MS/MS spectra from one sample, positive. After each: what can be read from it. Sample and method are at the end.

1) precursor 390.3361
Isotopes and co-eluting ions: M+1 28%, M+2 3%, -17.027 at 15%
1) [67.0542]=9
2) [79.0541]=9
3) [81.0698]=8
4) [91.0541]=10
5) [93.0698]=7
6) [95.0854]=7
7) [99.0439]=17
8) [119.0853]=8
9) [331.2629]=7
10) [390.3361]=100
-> Probably FA 20:4 ester of choline, C25H44NO2, as [M]+. tR 4.5 min. CE 32.
Peak assignments: 390.3361 = C25H44NO2+ precursor; 331.2629 = C22H35O2+ loss of C3H9N; 119.0853 = C9H11+; 99.0439 = C5H7O2+; 95.0854 = C7H11+; 93.0698 = C7H9+; 91.0541 = C7H7+; 81.0698 = C6H9+; 79.0541 = C6H7+; 67.0542 = C5H7+

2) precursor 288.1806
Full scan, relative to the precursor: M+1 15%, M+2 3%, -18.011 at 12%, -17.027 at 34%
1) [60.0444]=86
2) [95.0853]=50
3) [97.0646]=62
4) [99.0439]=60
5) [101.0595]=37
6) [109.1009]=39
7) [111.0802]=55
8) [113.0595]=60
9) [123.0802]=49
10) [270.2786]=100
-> Best ion formula, uncertain: C14H26NO5+. A better scan would help confirm this. tR 4.4 min. CE 32.
Peak assignments: 113.0595 = C6H9O2+; 111.0802 = C7H11O+; 109.1009 = C8H13+; 101.0595 = C5H9O2+; 99.0439 = C5H7O2+; 97.0646 = C6H9O+; 95.0853 = C7H11+

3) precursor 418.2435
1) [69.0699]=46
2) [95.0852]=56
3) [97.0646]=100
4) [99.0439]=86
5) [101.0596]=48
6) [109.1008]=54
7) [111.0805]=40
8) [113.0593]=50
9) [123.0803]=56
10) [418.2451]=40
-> Best ion formula, uncertain: C20H36NO8+. The spectrum may be mixed. tR 4.5 min. CE 32.
Peak assignments: 418.2451 = C20H36NO8+ precursor; 113.0593 = C6H9O2+; 111.0805 = C7H11O+; 109.1008 = C8H13+; 101.0596 = C5H9O2+; 99.0439 = C5H7O2+; 97.0646 = C6H9O+; 95.0852 = C7H11+; 69.0699 = C5H9+

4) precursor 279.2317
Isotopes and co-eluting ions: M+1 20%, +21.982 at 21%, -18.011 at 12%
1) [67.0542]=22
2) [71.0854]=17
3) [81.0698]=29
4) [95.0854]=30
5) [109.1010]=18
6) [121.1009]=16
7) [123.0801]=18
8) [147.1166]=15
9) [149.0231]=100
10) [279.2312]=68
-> Ion formula C18H31O2+; adduct and structure open. Likely class: Fatty Acyls. tR 4.3 min. CE 32.
Peak assignments: 279.2312 = C18H31O2+ precursor; 147.1166 = C11H15+; 109.1010 = C8H13+; 95.0854 = C7H11+; 81.0698 = C6H9+; 71.0854 = C5H11+; 67.0542 = C5H7+

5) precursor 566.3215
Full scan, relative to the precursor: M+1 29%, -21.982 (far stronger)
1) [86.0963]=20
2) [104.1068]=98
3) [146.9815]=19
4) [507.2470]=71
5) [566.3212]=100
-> Probably LPC 20:4, C28H50NO7P, as [M+Na]+. tR 4.4 min. CE 32.
Peak assignments: 566.3212 = C28H50NNaO7P+ precursor; 507.2470 = C25H41NaO7P+ loss of C3H9N; 146.9815 = C2H5NaO4P+; 104.1068 = C5H14NO+; 86.0963 = C5H12N+

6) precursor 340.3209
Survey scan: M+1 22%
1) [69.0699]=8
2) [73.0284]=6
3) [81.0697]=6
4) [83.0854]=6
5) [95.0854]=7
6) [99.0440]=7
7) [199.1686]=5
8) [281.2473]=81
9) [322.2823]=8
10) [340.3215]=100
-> Probably FA 16:1 ester of choline, C21H42NO2, as [M]+. tR 4.4 min. CE 32.
Peak assignments: 340.3215 = C21H42NO2+ precursor; 281.2473 = C18H33O2+ loss of C3H9N; 199.1686 = C12H23O2+; 99.0440 = C5H7O2+; 95.0854 = C7H11+; 83.0854 = C6H11+; 81.0697 = C6H9+; 73.0284 = C3H5O2+; 69.0699 = C5H9+

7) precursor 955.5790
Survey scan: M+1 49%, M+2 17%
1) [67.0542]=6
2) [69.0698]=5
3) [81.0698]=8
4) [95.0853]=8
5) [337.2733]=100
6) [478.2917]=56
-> Best ion formula, uncertain: C46H89N2O14P2+. Likely class: Glycerophospholipids. tR 4.4 min. CE 32.
Peak assignments: 337.2733 = C21H37O3+; 95.0853 = C7H11+; 81.0698 = C6H9+; 69.0698 = C5H9+; 67.0542 = C5H7+

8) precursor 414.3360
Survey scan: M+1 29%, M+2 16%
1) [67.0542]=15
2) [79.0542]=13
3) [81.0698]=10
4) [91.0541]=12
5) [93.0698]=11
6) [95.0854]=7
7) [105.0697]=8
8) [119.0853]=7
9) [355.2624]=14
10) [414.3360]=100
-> Probably FA 22:6 ester of choline, C27H44NO2, as [M]+. tR 4.3 min. CE 32.
Peak assignments: 414.3360 = C27H44NO2+ precursor; 355.2624 = C24H35O2+ loss of C3H9N; 119.0853 = C9H11+; 105.0697 = C8H9+; 95.0854 = C7H11+; 93.0698 = C7H9+; 91.0541 = C7H7+; 81.0698 = C6H9+; 79.0542 = C6H7+; 67.0542 = C5H7+

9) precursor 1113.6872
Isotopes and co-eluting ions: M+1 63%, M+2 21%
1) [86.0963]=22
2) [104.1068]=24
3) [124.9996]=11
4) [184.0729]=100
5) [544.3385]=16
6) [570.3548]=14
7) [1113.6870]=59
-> Small ions: 104.1068 C5H14NO+, 86.0963 C5H12N+. No formula scored well. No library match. tR 4.4 min. CE 32.

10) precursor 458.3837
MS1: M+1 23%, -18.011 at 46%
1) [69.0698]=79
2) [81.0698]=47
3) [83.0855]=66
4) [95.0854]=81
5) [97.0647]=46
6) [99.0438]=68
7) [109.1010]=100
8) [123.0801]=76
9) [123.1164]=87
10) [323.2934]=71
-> Best ion formula, uncertain: C26H52NO5+. tR 4.3 min. CE 32.
Peak assignments: 323.2934 = C21H39O2+; 109.1010 = C8H13+; 99.0438 = C5H7O2+; 97.0647 = C6H9O+; 95.0854 = C7H11+; 83.0855 = C6H11+; 81.0698 = C6H9+; 69.0698 = C5H9+

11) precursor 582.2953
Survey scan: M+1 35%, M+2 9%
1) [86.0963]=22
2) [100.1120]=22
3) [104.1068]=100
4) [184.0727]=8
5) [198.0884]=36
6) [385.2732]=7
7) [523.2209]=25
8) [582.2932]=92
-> Tentatively the lipid LPC 20:4 (C28H50NO7P, [M+K]+). tR 4.4 min. CE 32.
Peak assignments: 582.2932 = C28H50KNO7P+ precursor; 523.2209 = C25H41KO7P+ loss of C3H9N; 104.1068 = C5H14NO+; 100.1120 = C6H14N+; 86.0963 = C5H12N+

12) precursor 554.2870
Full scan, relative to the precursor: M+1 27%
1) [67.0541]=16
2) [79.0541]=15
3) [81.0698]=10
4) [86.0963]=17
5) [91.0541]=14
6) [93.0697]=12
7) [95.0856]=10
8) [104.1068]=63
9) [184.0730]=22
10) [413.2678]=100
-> Losses from the precursor: C2H8NO4P to 413.2678. Small ions: 104.1068 C5H14NO+, 95.0856 C7H11+, 93.0697 C7H9+, 91.0541 C7H7+, 86.0963 C5H12N+, 81.0698 C6H9+, 79.0541 C6H7+, 67.0541 C5H7+. Formula candidates: C28H45NO8P+ (100% of fragment height). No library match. tR 4.4 min. CE 32.

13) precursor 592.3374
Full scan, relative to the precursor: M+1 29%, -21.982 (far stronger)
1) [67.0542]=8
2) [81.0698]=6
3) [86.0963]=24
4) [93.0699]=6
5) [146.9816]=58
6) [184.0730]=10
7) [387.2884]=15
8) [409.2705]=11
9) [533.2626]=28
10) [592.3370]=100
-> Probably LPC 22:5, C30H52NO7P, as [M+Na]+. A better scan would help confirm this. tR 4.4 min. CE 32.
Peak assignments: 592.3370 = C30H52NNaO7P+ precursor; 533.2626 = C27H43NaO7P+ loss of C3H9N; 146.9816 = C2H5NaO4P+; 93.0699 = C7H9+; 86.0963 = C5H12N+; 81.0698 = C6H9+; 67.0542 = C5H7+

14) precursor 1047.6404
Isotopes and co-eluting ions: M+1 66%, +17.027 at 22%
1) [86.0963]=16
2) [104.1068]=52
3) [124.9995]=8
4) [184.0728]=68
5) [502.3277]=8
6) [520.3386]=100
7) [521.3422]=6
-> Small ions: 104.1068 C5H14NO+, 86.0963 C5H12N+. No formula scored well. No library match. tR 4.5 min. CE 32.

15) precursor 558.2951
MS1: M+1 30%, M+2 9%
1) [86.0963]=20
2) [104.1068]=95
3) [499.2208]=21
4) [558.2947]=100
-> Tentatively the lipid LPC 18:2 (C26H50NO7P, [M+K]+). tR 4.5 min. CE 32.
Peak assignments: 558.2947 = C26H50KNO7P+ precursor; 499.2208 = C23H41KO7P+ loss of C3H9N; 104.1068 = C5H14NO+; 86.0963 = C5H12N+

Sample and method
Sample origin: Mus musculus
Acquired on: Thermo Q Exactive HF hybrid Orbitrap
Material: liver
Medium: standard chow diet
Project: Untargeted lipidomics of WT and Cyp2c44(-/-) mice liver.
